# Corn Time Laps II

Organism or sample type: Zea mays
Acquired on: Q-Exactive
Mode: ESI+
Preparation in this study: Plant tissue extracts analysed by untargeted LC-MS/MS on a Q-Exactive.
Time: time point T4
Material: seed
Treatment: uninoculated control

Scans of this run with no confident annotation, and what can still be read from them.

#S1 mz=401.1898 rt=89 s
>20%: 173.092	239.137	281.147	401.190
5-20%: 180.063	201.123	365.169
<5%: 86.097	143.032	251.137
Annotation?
Precursor loses 2 H2O to 365.169, C6H10O5 to 239.137. By mass alone: 86.097 C5H12N+.

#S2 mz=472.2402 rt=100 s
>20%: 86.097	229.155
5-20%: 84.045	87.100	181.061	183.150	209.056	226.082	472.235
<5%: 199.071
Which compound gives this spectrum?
By mass alone: 86.097 C5H12N+, 84.045 C4H6NO+. Often a marker: 86.097 (leucine or isoleucine immonium); isomers are possible.

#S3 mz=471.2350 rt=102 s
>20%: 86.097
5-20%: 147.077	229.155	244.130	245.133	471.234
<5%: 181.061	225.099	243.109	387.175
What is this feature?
Best ion formula, uncertain: C22H35N2O9+. Another ion of the same compound would help confirm this.
Peak assignments: 86.097 C5H12N+; 147.077 C5H11N2O3+; 229.155 C11H21N2O3+; 243.109 C8H19O8+; 245.133 C19H17+; 387.175 C17H27N2O8+ (loss of C5H8O); 471.234 precursor

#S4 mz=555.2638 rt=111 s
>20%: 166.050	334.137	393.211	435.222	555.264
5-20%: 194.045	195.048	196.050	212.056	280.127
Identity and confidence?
Ion C23H40N4NaO10+, likely [M+Na]+ of C23H40N4O10; structure open. Another ion of the same compound would help confirm this.
Peak assignments: 166.050 C8H8NO3+; 194.045 C9H8NO4+; 196.050 C11H6N3O+; 212.056 C9H10NO5+; 280.127 C11H19N3NaO4+; 334.137 C14H21N3NaO5+; 393.211 C17H30N4NaO5+; 555.264 precursor

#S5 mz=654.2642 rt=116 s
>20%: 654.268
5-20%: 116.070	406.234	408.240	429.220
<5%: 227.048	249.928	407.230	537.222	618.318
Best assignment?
By mass alone: 116.070 C5H10NO2+.

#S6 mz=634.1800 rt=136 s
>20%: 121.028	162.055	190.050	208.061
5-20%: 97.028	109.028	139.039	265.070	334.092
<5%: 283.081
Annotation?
Ranked ion formulas (unconfirmed): C29H32NO15+ 0.27.

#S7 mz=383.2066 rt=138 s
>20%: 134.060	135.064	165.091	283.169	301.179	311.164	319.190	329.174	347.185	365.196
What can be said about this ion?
Ion C20H31O7+, likely [M+H]+ of C20H30O7; structure open.
Peak assignments: 165.091 C10H13O2+; 283.169 C19H23O2+; 301.179 C19H25O3+ (loss of CH6O4); 311.164 C20H23O3+ (loss of H8O4); 319.190 C19H27O4+ (loss of CH2O2 + H2O); 329.174 C20H25O4+ (loss of 3 H2O); 347.185 C20H27O5+ (loss of 2 H2O); 365.196 C20H29O6+ (loss of H2O)

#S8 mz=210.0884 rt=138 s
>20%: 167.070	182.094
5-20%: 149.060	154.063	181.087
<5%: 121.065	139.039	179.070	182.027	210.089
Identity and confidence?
Ranked ion formulas (unconfirmed): C7H17NO4P+ 0.53. If C7H17NO4P+: fragments: 182.094 C6H17NO3P+, 154.063 C4H13NO3P+. Precursor loses CO to 182.094.

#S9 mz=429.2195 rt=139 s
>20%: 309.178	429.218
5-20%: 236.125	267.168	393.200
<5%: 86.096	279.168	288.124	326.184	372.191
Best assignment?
Precursor loses 2 H2O to 393.200, C6H10O5 to 267.168. By mass alone: 86.096 C5H12N+. Often a marker: 86.096 (leucine or isoleucine immonium); isomers are possible.

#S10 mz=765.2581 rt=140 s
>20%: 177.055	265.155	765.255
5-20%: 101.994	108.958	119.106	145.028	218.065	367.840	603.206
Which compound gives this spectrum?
[M+Na]+ of C34H46O18; probably Eleutheroside E, COc1cc(C2OCC3C(c4cc(OC)c(OC5OC(CO)C(O)C(O)C5O)c(OC)c4)OCC23)cc(OC)c1OC1OC(CO)C(O)C(O)C1O or a near isomer. Another ion of the same compound would help confirm this.
Peak assignments: 119.106 C6H15O2+; 145.028 C9H5O2+; 177.055 C10H9O3+; 265.155 C17H22NaO+; 603.206 C28H36NaO13+; 765.255 precursor

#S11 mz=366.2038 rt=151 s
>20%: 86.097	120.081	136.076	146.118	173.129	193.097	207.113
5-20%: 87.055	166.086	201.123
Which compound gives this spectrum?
[M+H]+ of C18H27N3O5; a weak lead is Ser-Leu-Phe, CC(C)CC(NC(=O)C(N)CO)C(=O)NC(Cc1ccccc1)C(=O)O or something close to it.
Structure candidates for C18H27N3O5 [M+H]+, most likely first: Ser-Leu-Phe, CC(C)CC(NC(=O)C(N)CO)C(=O)NC(Cc1ccccc1)C(=O)O (25%); Ser-Ile-Phe, CCC(C)C(NC(=O)C(N)CO)C(=O)NC(Cc1ccccc1)C(=O)O (7%); not listed (68%)
Peak assignments: 86.097 C5H12N+; 87.055 C3H7N2O+; 120.081 C8H10N+; 136.076 C8H10NO+; 146.118 C7H16NO2+; 166.086 C9H12NO2+; 173.129 C8H17N2O2+; 193.097 C10H13N2O2+; 201.123 C9H17N2O3+; 207.113 C11H15N2O2+

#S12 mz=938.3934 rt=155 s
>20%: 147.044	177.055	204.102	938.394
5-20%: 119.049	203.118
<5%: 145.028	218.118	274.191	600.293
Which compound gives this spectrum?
Best ion formula, uncertain: C47H60N3O17+.
Peak assignments: 119.049 C8H7O+; 145.028 C9H5O2+; 147.044 C9H7O2+; 177.055 C10H9O3+; 203.118 C12H15N2O+; 204.102 C12H14NO2+; 218.118 C13H16NO2+; 938.394 precursor

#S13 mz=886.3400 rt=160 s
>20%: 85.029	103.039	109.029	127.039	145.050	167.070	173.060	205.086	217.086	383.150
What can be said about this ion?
By mass alone: 109.029 C6H5O2+, 103.039 C4H7O3+, 85.029 C4H5O2+.

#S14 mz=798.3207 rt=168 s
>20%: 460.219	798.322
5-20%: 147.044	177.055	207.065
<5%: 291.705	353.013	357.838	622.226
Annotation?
Ion C41H49N3NaO12+, likely [M+Na]+ of C41H49N3O12; structure open. Another ion of the same compound would help confirm this.
Peak assignments: 147.044 C9H7O2+; 177.055 C10H9O3+; 207.065 C11H11O4+; 798.322 precursor

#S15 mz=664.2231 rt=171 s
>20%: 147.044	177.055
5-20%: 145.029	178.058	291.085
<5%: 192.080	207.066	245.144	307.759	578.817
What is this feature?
Best ion formula, uncertain: C31H38NO15+.
Peak assignments: 145.029 C9H5O2+; 147.044 C9H7O2+; 177.055 C10H9O3+; 291.085 C15H15O6+

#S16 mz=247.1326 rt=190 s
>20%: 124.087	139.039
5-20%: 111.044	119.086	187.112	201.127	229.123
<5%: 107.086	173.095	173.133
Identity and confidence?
Composition C15H19O3+; not identified further.

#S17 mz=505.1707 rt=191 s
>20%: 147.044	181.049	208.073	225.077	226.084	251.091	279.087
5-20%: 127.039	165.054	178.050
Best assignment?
Best ion formula, uncertain: C25H29O11+.
Peak assignments: 127.039 C6H7O3+; 147.044 C9H7O2+; 165.054 C9H9O3+; 181.049 C9H9O4+; 208.073 C11H12O4+•; 225.077 C11H13O5+; 226.084 C11H14O5+•; 251.091 C13H15O5+; 279.087 C14H15O6+

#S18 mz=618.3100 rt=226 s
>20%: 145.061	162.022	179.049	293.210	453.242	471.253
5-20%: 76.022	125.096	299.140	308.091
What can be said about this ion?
Best ion formula, uncertain: C28H48N3O10S+.
Peak assignments: 76.022 C2H6NS+; 125.096 C8H13O+; 145.061 C5H9N2O3+; 162.022 C5H8NO3S+; 293.210 C18H29O3+; 299.140 C17H19N2O3+; 453.242 C23H37N2O5S+; 471.253 C23H39N2O6S+

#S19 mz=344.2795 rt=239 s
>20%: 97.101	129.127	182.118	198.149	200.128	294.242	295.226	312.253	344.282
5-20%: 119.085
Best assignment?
Ranked ion formulas (unconfirmed): C19H38NO4+ 0.87. If C19H38NO4+: assigned ions: 312.253 C18H34NO3+, 295.226 C18H31O3+, 294.242 C18H32NO2+, 200.128 C10H18NO3+, 198.149 C11H20NO2+, 182.118 C10H16NO2+, 129.127 C8H17O+, 119.085 C9H11+, 97.101 C7H13+. Precursor loses CH4O to 312.253.

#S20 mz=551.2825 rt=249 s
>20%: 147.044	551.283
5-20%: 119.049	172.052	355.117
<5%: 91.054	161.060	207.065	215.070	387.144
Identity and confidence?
Ion C27H44NaO10+, likely [M+Na]+ of C27H44O10; structure open. Another ion of the same compound would help confirm this.
Peak assignments: 119.049 C8H7O+; 147.044 C9H7O2+; 551.283 precursor

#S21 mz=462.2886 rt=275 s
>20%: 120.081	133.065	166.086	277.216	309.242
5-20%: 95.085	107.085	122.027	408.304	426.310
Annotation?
Ranked ion formulas (unconfirmed): C23H44NO6S+ 0.41. By mass alone: 120.081 C8H10N+, 107.085 C8H11+, 95.085 C7H11+. Often a marker: 120.081 (phenylalanine immonium); isomers are possible.

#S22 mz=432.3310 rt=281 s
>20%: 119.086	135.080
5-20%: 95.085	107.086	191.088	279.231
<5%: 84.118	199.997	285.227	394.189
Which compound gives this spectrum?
Ranked ion formulas (unconfirmed): C23H46NO6+ 0.37; C27H46NOS+ 0.15. By mass alone: 119.086 C9H11+, 107.086 C8H11+, 95.085 C7H11+.

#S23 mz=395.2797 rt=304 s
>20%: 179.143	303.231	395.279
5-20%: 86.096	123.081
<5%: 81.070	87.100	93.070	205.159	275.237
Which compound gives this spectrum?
By mass alone: 86.096 C5H12N+, 81.070 C6H9+. Often a marker: 86.096 (leucine or isoleucine immonium); isomers are possible.

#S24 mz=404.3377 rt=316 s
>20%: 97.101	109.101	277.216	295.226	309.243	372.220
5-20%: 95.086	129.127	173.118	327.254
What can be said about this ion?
Ranked ion formulas (unconfirmed): C22H46NO5+ 0.22. By mass alone: 173.118 C9H17O3+, 109.101 C8H13+, 97.101 C7H13+, 95.086 C7H11+.

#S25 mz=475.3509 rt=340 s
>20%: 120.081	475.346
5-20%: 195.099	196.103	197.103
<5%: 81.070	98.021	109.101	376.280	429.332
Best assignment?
By mass alone: 120.081 C8H10N+, 109.101 C8H13+, 81.070 C6H9+. Often a marker: 120.081 (phenylalanine immonium); isomers are possible.

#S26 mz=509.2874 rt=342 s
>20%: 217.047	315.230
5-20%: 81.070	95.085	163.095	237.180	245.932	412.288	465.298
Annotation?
By mass alone: 95.085 C7H11+, 81.070 C6H9+.

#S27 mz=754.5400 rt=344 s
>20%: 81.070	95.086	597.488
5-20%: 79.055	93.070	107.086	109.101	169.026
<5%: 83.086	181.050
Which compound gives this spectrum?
Likely the lipid PA 39:5 (C42H73O8P, [M+NH4]+).
Peak assignments: 79.055 C6H7+; 81.070 C6H9+; 93.070 C7H9+; 95.086 C7H11+; 107.086 C8H11+; 109.101 C8H13+; 169.026 C4H10O5P+; 181.050 C9H9O4+

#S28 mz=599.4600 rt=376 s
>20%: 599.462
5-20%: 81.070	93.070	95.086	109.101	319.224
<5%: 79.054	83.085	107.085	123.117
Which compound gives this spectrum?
By mass alone: 123.117 C9H15+, 109.101 C8H13+, 107.085 C8H11+, 95.086 C7H11+, 93.070 C7H9+, 83.085 C6H11+, 81.070 C6H9+, 79.054 C6H7+.

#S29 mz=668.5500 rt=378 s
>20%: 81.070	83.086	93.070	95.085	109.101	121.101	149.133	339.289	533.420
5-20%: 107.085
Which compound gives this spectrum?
Best ion formula, uncertain: C39H74NO7+.
Peak assignments: 81.070 C6H9+; 83.086 C6H11+; 93.070 C7H9+; 95.085 C7H11+; 107.085 C8H11+; 109.101 C8H13+; 121.101 C9H13+; 149.133 C11H17+; 339.289 C21H39O3+

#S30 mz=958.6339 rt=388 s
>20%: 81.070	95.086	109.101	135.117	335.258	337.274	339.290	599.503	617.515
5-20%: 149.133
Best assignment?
By mass alone: 149.133 C11H17+, 135.117 C10H15+, 109.101 C8H13+, 95.086 C7H11+, 81.070 C6H9+.

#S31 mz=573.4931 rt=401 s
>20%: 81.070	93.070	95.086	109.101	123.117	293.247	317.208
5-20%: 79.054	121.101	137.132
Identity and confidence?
By mass alone: 137.132 C10H17+, 123.117 C9H15+, 121.101 C9H13+, 109.101 C8H13+, 95.086 C7H11+, 93.070 C7H9+, 81.070 C6H9+, 79.054 C6H7+.

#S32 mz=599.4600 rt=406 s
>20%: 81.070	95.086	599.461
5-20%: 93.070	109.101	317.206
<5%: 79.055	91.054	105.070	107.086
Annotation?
By mass alone: 109.101 C8H13+, 107.086 C8H11+, 105.070 C8H9+, 95.086 C7H11+, 93.070 C7H9+, 91.054 C7H7+, 81.070 C6H9+, 79.055 C6H7+.

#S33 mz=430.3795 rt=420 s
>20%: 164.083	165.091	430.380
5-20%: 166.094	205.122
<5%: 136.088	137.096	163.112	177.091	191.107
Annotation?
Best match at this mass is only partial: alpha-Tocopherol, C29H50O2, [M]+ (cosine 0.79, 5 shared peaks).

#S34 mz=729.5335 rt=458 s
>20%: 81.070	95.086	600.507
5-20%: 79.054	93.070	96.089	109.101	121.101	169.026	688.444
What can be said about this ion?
By mass alone: 121.101 C9H13+, 109.101 C8H13+, 95.086 C7H11+, 93.070 C7H9+, 81.070 C6H9+, 79.054 C6H7+.
